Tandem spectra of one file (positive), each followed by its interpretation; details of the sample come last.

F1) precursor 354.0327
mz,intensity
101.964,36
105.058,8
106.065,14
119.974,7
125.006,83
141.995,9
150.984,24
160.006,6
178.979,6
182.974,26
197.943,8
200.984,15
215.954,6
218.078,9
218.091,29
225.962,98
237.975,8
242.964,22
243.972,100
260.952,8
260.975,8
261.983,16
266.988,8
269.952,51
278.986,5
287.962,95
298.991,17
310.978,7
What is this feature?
Reads as inorganic or metal-containing ion. (p = 0.80). tR 29 s.

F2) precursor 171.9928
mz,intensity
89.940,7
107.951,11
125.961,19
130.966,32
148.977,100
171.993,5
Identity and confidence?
Reads as inorganic or metal-containing ion. (p = 0.80). tR 30 s.

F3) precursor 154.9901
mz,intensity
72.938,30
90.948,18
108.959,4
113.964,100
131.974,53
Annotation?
Reads as inorganic or metal-containing ion. (p = 0.80). tR 31 s.

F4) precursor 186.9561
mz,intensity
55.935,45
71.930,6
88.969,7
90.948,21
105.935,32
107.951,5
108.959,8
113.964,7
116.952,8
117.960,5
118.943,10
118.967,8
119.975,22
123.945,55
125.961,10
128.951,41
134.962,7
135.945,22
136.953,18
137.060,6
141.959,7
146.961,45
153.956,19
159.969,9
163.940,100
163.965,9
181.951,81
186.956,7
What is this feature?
Reads as inorganic or metal-containing ion. (p = 0.80). tR 31 s.

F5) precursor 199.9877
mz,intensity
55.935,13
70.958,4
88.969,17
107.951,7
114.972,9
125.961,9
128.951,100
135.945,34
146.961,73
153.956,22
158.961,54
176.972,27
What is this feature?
Reads as inorganic or metal-containing ion. (p = 0.80). tR 31 s.

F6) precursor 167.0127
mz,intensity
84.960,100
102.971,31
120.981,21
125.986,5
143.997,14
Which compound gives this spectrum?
Reads as inorganic or metal-containing ion. (p = 0.80). tR 31 s.

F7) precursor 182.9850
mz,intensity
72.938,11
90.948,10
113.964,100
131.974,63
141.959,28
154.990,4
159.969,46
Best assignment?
Reads as inorganic or metal-containing ion. (p = 0.80). tR 32 s.

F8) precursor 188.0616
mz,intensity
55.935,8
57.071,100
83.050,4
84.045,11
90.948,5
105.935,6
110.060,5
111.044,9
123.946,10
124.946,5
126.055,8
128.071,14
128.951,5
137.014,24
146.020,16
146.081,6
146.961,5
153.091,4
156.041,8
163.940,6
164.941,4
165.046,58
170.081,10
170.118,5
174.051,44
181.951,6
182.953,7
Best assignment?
Low-mass fragments fit 128.071 C6H10NO2+, 126.055 C6H8NO2+, 111.044 C6H7O2+. No formula scored well. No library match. tR 32 s.

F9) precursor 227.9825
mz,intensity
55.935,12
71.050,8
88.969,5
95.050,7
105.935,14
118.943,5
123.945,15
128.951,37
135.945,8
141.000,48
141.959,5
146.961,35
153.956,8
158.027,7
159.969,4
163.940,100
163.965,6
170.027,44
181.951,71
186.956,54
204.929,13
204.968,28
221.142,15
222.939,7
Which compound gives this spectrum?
Reads as inorganic or metal-containing ion. (p = 0.80). tR 32 s.

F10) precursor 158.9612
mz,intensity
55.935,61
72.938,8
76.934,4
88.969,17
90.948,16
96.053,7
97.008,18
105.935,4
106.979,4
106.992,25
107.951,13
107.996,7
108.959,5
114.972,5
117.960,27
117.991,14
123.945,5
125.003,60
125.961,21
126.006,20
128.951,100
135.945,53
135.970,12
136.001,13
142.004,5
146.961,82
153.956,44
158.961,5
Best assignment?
Reads as inorganic or metal-containing ion. (p = 0.80). tR 33 s.

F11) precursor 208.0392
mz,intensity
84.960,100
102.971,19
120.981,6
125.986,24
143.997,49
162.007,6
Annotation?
Probably not a sample metabolite as such: calcium adduct ion, CaC7H10N3O2+. (p = 0.80). tR 34 s.

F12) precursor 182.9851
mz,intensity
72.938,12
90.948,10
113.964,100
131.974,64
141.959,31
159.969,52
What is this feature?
Reads as inorganic or metal-containing ion. (p = 0.80). tR 38 s.

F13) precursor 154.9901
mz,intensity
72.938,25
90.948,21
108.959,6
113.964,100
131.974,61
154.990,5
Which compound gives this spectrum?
Reads as inorganic or metal-containing ion. (p = 0.80). tR 39 s.

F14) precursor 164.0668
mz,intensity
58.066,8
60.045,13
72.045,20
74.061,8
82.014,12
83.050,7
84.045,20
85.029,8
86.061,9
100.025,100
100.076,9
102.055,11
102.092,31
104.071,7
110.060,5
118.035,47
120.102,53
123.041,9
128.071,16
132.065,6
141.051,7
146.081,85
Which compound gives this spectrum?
Probably not a sample metabolite as such: magnesium adduct ion, MgC6H10N3O+. A better scan would help confirm this. (p = 0.80). tR 39 s.

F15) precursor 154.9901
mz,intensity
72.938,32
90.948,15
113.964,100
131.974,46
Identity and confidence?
Reads as inorganic or metal-containing ion. (p = 0.80). tR 44 s.

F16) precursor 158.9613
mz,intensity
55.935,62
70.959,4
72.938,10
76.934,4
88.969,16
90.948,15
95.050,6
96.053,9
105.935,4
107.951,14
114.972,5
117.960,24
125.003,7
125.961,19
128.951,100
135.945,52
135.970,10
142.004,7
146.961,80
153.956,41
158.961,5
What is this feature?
Reads as inorganic or metal-containing ion. (p = 0.80). tR 45 s.

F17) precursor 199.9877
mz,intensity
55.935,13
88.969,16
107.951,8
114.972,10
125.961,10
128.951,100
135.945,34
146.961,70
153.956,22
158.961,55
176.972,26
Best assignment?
Reads as inorganic or metal-containing ion. (p = 0.80). tR 46 s.

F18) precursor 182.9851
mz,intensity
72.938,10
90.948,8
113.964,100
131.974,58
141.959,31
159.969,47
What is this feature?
Reads as inorganic or metal-containing ion. (p = 0.80). tR 48 s.

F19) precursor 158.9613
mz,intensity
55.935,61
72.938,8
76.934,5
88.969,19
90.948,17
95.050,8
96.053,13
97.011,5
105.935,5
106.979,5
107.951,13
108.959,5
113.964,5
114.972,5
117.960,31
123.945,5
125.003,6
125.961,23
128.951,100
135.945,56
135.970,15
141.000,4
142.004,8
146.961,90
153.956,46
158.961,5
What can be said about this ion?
Reads as inorganic or metal-containing ion. (p = 0.80). tR 51 s.

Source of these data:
Source given for the study: environmental samples
Material: algae extract 5% in marine DOM
Method: laboratory 8
Extract: PPL solid-phase extraction
Study: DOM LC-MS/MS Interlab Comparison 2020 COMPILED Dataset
